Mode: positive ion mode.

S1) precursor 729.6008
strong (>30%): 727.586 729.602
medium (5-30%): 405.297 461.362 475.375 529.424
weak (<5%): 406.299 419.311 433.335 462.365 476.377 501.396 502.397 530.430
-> Composition C44H82NaO6+; not identified further. tR 561 s.

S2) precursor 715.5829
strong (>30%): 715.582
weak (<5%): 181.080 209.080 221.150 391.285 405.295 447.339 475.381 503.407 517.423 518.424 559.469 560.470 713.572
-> Tentative composition C43H80NaO6+. tR 613 s.
Fragment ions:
- 209.080 = C11H13O4+
- 221.150 = C12H22NaO2+
- 405.295 = C23H42NaO4+
- 517.423 = C33H57O4+
- 715.582 = C43H80NaO6+ (precursor)

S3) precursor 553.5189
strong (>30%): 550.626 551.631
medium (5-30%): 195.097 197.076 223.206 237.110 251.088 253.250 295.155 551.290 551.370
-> Composition C35H69O4+; not identified further. This scan alone may not settle the call. Some main peaks are unassigned, so the spectrum may be mixed. tR 564 s.

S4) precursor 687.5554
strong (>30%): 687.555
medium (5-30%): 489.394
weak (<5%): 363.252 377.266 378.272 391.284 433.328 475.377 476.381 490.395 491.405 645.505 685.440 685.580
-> Tentative composition C43H75O6+. tR 560 s.
Fragment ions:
- 363.252 = C22H35O4+
- 377.266 = C23H37O4+
- 391.284 = C24H39O4+
- 475.377 = C30H51O4+
- 489.394 = C31H53O4+
- 645.505 = C40H69O6+
- 687.555 = C43H75O6+ (precursor)

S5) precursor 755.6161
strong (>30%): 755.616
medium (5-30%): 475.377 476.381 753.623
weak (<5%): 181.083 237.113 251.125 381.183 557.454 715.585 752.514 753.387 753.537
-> Tentative composition C46H84NaO6+. tR 543 s.
Fragment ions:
- 181.083 = C8H14NaO3+
- 251.125 = C12H20NaO4+
- 475.377 = C30H51O4+
- 755.616 = C46H84NaO6+ (precursor)

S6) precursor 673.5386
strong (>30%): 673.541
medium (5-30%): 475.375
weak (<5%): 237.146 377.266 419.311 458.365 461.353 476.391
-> Tentative composition C42H73O6+. tR 507 s.
Fragment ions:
- 377.266 = C23H37O4+
- 475.375 = C30H51O4+
- 673.541 = C42H73O6+ (precursor)

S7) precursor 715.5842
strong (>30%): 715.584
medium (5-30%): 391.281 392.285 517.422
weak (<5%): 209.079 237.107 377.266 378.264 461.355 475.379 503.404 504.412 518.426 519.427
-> Tentative composition C43H80NaO6+. tR 566 s.
Fragment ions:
- 503.404 = C30H56NaO4+

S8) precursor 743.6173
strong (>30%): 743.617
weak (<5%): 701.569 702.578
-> Tentative composition C47H83O6+. This scan alone may not settle the call. tR 601 s.
Fragment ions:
- 701.569 = C44H77O6+
- 702.578 = C44H78O6+•
- 743.617 = C47H83O6+ (precursor)
Possible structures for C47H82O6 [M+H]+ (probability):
- CCCCCCCCCCCCCCCC(=O)OCC(COC(=O)CCCCCCCCCCCCCCC)OCc1ccc(C(=O)C(C)(C)C)cc1: 0.17
- CCCCCCCCCCCCCCCC(=O)OCC(COCc1ccc(C(=O)C(C)(C)C)cc1)OC(=O)CCCCCCCCCCCCCCC: 0.09
- something else: 0.74

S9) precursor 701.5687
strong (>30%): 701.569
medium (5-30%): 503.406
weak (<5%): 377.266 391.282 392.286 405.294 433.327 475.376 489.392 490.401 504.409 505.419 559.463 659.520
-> Likely formula C42H78O6 ([M+Na]+, ion C42H78NaO6+). Likely class: Glycerolipids. This scan alone may not settle the call. tR 587 s.
Fragment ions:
- 433.327 = C25H46NaO4+
- 489.392 = C31H53O4+
- 505.419 = C30H58NaO4+
- 659.520 = C39H72NaO6+
- 701.569 = C42H78NaO6+ (precursor)

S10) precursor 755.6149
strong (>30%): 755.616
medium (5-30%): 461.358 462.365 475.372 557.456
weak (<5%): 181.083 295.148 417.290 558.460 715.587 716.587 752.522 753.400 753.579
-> Tentative composition C48H83O6+. This scan alone may not settle the call. tR 585 s.

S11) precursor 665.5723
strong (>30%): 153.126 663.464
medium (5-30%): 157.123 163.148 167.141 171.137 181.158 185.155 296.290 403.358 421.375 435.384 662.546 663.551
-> Tentative composition C41H77O6+. tR 526 s.

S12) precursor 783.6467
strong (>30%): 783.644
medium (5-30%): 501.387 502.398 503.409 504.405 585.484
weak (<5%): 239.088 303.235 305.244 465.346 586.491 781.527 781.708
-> Tentative composition C48H88NaO6+. tR 585 s.
Fragment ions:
- 239.088 = C10H16NaO5+
- 305.244 = C18H34NaO2+
- 503.409 = C32H55O4+
- 783.644 = C48H88NaO6+ (precursor)

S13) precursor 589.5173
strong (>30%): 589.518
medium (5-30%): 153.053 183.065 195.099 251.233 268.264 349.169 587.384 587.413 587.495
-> Tentative composition C38H69O4+. This scan alone may not settle the call. tR 594 s.

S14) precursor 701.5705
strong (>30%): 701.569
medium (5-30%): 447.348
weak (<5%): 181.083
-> Tentative composition C42H78NaO6+. This scan alone may not settle the call. tR 578 s.

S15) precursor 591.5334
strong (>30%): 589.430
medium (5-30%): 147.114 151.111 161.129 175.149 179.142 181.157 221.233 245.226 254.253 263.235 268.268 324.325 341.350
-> Tentative composition C38H71O4+. This scan alone may not settle the call. Some main peaks are unassigned, so the spectrum may be mixed. tR 551 s.

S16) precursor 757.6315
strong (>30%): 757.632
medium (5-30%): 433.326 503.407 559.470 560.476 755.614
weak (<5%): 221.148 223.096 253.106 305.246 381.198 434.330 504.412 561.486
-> Tentative composition C46H86NaO6+. tR 619 s.
Fragment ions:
- 223.096 = C12H15O4+
- 253.106 = C13H17O5+
- 305.246 = C20H33O2+
- 433.326 = C25H46NaO4+
- 561.486 = C36H65O4+
- 757.632 = C46H86NaO6+ (precursor)

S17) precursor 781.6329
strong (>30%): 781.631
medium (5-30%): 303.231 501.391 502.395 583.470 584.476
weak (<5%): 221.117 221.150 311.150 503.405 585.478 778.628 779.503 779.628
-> Tentative composition C48H86NaO6+. tR 546 s.
Fragment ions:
- 303.231 = C20H31O2+
- 503.405 = C30H56NaO4+
- 583.470 = C38H63O4+

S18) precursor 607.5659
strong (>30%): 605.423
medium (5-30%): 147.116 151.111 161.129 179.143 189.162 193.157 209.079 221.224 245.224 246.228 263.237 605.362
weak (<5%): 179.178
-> By mass alone: 151.111 C10H15O+, 147.116 C11H15+. tR 638 s.

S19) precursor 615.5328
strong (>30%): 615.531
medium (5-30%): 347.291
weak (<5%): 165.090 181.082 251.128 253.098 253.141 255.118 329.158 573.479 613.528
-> Tentative composition C38H72NaO4+. Another ion of the same compound would help confirm this. tR 590 s.

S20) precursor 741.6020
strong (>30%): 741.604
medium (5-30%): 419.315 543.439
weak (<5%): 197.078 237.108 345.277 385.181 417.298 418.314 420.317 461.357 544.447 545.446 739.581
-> Tentative composition C47H81O6+. tR 558 s.
Fragment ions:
- 345.277 = C23H37O2+
- 417.298 = C26H41O4+
- 419.315 = C26H43O4+
- 543.439 = C35H59O4+
- 544.447 = C35H60O4+•
- 741.604 = C47H81O6+ (precursor)

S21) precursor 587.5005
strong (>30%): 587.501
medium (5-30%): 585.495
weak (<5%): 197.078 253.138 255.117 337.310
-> Tentative composition C36H68NaO4+. tR 541 s.

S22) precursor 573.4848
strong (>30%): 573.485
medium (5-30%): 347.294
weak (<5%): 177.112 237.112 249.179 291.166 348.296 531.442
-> Tentatively FAHFA 35:1, CCCCCCCC=CCCCCCCCC(=O)OC(CCCCCCCCC)CCCCCCCC(=O)O or a related isomer (C35H66O4, [M+Na]+). Likely class: Fatty Acyls. Another ion of the same compound would help confirm this. tR 517 s.
Fragment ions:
- 347.294 = C23H39O2+
- 573.485 = C35H66NaO4+ (precursor)

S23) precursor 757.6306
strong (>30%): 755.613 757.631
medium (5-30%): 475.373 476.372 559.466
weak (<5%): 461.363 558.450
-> Tentative composition C46H86NaO6+. This scan alone may not settle the call. tR 581 s.

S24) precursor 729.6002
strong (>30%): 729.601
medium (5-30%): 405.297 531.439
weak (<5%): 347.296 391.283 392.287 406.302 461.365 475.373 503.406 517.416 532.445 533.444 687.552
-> Likely formula C44H82O6 ([M+Na]+, ion C44H82NaO6+). This scan alone may not settle the call. tR 595 s.
Fragment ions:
- 391.283 = C24H39O4+
- 405.297 = C23H42NaO4+
- 475.373 = C28H52NaO4+
- 531.439 = C34H59O4+
- 687.552 = C41H76NaO6+
- 729.601 = C44H82NaO6+ (precursor)

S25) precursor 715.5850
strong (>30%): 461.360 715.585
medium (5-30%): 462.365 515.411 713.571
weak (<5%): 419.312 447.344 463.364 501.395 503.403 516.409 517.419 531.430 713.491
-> Tentative composition C45H79O6+. This scan alone may not settle the call. tR 540 s.

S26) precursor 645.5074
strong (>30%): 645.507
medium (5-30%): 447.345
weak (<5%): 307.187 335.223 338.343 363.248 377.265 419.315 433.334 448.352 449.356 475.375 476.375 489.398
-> Tentative composition C40H69O6+. tR 505 s.
Fragment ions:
- 419.315 = C26H43O4+
- 447.345 = C28H47O4+
- 448.352 = C28H48O4+•
- 475.375 = C30H51O4+
- 645.507 = C40H69O6+ (precursor)

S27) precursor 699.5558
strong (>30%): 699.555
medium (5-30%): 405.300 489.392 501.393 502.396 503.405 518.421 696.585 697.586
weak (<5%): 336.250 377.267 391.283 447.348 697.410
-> Tentative composition C44H75O6+. tR 520 s.
Fragment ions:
- 377.267 = C23H37O4+
- 391.283 = C24H39O4+
- 405.300 = C25H41O4+
- 489.392 = C31H53O4+
- 501.393 = C32H53O4+
- 699.555 = C44H75O6+ (precursor)

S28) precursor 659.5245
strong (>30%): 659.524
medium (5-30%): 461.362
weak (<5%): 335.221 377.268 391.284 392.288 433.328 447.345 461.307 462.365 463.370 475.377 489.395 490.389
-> Tentative composition C41H71O6+. tR 523 s.
Fragment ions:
- 335.221 = C20H31O4+
- 377.268 = C23H37O4+
- 391.284 = C24H39O4+
- 433.328 = C27H45O4+
- 447.345 = C28H47O4+
- 461.362 = C29H49O4+
- 475.377 = C30H51O4+
- 659.524 = C41H71O6+ (precursor)

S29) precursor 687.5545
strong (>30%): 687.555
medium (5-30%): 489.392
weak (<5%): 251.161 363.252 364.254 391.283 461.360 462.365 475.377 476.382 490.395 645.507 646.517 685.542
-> Tentative composition C41H76NaO6+. Another ion of the same compound would help confirm this. tR 525 s.
Fragment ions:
- 251.161 = C13H24NaO3+
- 363.252 = C22H35O4+
- 391.283 = C24H39O4+
- 475.377 = C30H51O4+
- 489.392 = C31H53O4+
- 687.555 = C41H76NaO6+ (precursor)

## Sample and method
Mass spectrometer: maXis
Method: LC-MS/MS, maXis Q-ToF, positive mode
Material: synthetic acyl ester mixture with fatty acid C12:1
Run type: standard
Title: Synthetic mixtures of acyl esters
Keywords: acyl esters, lipid
Repository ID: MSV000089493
